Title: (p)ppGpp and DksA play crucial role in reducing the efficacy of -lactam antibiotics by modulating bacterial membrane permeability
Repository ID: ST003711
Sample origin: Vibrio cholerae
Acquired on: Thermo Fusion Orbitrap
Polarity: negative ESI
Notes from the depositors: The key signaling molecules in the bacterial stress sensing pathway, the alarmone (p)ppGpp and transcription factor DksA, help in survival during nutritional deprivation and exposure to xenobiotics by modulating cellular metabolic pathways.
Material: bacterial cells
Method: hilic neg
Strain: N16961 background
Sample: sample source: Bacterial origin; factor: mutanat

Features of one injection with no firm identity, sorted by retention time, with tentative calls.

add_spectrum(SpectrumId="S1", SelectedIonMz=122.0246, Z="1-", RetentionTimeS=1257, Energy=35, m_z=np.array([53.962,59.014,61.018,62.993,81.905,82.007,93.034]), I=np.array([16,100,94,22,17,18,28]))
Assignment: Ion formula probably C6H4NO2-. A better scan would help confirm this.

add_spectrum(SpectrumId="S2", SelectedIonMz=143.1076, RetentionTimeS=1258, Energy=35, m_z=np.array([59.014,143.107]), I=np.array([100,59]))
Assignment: C8H15O2-; most likely C8H16O2 as [M-H]-. No structure assigned.
Structure candidates for C8H16O2 [M-H]-, most likely first: Hexyl acetate, CCCCCCOC(C)=O 0.25; none of these 0.75
Peak assignments: 143.107: C8H15O2- (precursor); 59.014: C2H3O2-

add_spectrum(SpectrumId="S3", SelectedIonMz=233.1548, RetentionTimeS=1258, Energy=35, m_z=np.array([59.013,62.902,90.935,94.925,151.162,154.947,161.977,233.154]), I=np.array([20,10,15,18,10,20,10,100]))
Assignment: Ion formula probably C15H21O2-. A better scan would help confirm this.

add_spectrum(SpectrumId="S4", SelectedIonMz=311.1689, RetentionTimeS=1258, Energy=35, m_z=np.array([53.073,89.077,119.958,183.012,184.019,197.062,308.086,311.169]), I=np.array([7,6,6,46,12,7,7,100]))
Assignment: C17H27O3S-; most likely C17H28O3S as [M-H]-. No structure assigned. Likely class: Benzene and substituted derivatives. A better scan would help confirm this.
Structure candidates for C17H28O3S [M-H]-, most likely first: 4-undecan-3-ylbenzenesulfonic acid, CCCCCCCCC(CC)c1ccc(S(=O)(=O)O)cc1 0.10; C11-LAS, CCCCCCC(CCCC)c1ccc(S(=O)(=O)O)cc1 0.04; 4-undecan-4-ylbenzenesulfonic acid, CCCCCCCC(CCC)c1ccc(S(=O)(=O)O)cc1 (in silico) 0.03; none of these 0.83
Peak assignments: 311.169: C17H27O3S- (precursor); 184.019: C8H8O3S-•; 183.012: C8H7O3S-

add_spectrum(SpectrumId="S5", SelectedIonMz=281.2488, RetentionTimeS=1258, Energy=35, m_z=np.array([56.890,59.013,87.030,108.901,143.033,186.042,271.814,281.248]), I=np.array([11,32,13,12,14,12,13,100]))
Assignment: Ion formula probably C18H33O2-. A better scan would help confirm this.

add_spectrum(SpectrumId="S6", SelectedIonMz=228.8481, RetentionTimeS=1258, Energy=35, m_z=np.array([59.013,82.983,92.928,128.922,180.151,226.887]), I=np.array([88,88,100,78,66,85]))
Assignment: Reads as inorganic or metal-containing ion.

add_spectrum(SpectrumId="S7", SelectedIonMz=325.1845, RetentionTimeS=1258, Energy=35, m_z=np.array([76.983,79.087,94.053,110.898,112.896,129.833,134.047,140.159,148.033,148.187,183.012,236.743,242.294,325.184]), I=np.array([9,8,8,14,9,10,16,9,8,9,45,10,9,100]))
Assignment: Ion formula probably C18H29O3S-. A better scan would help confirm this.

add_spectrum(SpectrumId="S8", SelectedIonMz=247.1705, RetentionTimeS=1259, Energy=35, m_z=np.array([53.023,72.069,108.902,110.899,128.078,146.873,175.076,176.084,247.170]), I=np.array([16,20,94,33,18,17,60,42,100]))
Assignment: Ion formula probably C16H23O2-. The spectrum may be mixed.

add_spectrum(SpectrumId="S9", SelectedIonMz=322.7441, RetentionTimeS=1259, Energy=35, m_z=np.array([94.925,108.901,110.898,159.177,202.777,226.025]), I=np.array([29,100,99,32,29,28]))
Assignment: Reads as inorganic or metal-containing ion.

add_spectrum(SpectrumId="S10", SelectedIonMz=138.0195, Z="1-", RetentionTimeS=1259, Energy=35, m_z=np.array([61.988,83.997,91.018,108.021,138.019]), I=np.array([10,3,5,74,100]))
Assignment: Ion formula C6H4NO3-; adduct and structure open.

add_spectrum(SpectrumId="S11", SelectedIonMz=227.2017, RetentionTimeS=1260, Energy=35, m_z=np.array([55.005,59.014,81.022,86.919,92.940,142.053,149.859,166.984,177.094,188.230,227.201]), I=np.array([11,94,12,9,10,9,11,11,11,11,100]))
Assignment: Ion formula C14H27O2-; adduct and structure open.

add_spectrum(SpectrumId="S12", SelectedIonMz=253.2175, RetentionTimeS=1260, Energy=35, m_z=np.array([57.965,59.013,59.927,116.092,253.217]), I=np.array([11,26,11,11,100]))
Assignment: Ion formula probably C16H29O2-.

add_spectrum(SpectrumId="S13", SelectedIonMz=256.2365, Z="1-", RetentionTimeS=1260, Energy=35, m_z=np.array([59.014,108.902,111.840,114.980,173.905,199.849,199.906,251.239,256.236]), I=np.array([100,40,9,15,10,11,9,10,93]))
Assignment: Ion formula C16H31O2-; adduct and structure open. What was isolated is the M+1 isotope of that ion.

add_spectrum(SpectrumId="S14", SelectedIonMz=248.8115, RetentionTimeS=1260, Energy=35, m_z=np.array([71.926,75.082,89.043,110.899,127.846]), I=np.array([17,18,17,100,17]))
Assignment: Reads as inorganic or metal-containing ion.

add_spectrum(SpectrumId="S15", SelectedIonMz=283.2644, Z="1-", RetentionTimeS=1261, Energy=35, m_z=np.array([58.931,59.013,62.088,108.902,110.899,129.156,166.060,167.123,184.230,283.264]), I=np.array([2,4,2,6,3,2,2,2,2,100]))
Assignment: Ion formula probably C18H35O2-.

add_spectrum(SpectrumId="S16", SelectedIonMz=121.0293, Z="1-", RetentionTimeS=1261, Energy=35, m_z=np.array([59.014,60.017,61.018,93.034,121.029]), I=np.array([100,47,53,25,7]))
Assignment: C7H5O2-; most likely C7H6O2 as [M-H]-. No structure assigned.

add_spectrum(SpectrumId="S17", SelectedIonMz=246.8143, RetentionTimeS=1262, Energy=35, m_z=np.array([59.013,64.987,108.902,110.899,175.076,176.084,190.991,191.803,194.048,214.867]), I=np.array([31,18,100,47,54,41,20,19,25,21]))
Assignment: Reads as inorganic or metal-containing ion. A better scan would help confirm this.

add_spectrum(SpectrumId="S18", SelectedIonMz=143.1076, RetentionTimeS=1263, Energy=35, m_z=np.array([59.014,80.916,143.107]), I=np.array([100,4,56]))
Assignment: C8H15O2-; most likely C8H16O2 as [M-H]-. No structure assigned.
Structure candidates for C8H16O2 [M-H]-, most likely first: Hexyl acetate, CCCCCCOC(C)=O 0.25; none of these 0.75
Peak assignments: 143.107: C8H15O2- (precursor); 59.014: C2H3O2-

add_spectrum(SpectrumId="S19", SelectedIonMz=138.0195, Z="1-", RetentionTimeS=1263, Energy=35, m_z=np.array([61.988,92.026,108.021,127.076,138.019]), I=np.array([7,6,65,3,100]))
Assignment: Ion formula C6H4NO3-; adduct and structure open.

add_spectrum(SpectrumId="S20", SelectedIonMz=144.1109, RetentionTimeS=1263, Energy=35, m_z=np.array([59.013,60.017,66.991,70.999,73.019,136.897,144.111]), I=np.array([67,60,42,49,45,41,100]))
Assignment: Ion formula probably C8H15O2-. What was isolated is the M+1 isotope of that ion.

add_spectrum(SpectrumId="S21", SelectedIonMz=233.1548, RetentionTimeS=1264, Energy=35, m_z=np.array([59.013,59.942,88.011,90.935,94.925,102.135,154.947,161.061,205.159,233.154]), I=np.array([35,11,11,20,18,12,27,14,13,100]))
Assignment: Ion formula probably C15H21O2-.

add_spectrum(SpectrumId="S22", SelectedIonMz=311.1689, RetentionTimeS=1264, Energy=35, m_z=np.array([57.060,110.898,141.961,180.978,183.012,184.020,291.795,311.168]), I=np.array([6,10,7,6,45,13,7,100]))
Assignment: Ion formula probably C17H27O3S-.
Structure candidates for C17H28O3S [M-H]-, most likely first: 4-undecan-3-ylbenzenesulfonic acid, CCCCCCCCC(CC)c1ccc(S(=O)(=O)O)cc1 0.15; 4-undecylbenzenesulfonic acid, CCCCCCCCCCCc1ccc(S(=O)(=O)O)cc1 0.05; none of these 0.80
Peak assignments: 311.168: C17H27O3S- (precursor); 184.020: C8H8O3S-•; 183.012: C8H7O3S-

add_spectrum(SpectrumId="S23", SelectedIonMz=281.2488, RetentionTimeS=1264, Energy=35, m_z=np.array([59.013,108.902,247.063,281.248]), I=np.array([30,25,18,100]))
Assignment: Ion formula probably C18H33O2-.

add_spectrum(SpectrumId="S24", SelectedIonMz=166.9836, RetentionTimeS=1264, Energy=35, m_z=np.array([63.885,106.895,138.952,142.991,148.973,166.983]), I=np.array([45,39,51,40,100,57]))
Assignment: Reads as inorganic or metal-containing ion.

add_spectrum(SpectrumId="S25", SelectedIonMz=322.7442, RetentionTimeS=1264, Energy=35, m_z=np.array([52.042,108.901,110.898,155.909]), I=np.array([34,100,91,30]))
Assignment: Reads as inorganic or metal-containing ion.

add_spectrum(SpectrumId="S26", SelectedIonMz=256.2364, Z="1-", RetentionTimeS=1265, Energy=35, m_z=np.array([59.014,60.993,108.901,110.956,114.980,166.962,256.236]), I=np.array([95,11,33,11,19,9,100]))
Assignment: Ion formula C16H31O2-; adduct and structure open. What was isolated is the M+1 isotope of that ion.

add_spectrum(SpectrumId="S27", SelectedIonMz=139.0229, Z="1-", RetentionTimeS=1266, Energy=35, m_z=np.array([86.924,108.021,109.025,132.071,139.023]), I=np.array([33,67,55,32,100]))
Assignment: Ion formula C6H4NO3-; adduct and structure open. What was isolated is the M+1 isotope of that ion.

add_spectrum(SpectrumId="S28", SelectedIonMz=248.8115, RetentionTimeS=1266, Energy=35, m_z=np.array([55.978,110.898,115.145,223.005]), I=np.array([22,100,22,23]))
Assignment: Reads as inorganic or metal-containing ion.

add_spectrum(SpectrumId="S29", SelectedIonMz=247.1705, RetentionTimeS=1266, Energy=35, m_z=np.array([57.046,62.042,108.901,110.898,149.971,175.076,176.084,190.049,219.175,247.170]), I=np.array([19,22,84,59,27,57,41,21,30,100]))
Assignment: Ion formula probably C16H23O2-. Some main peaks are unassigned, so the spectrum may be mixed. The spectrum may be mixed.
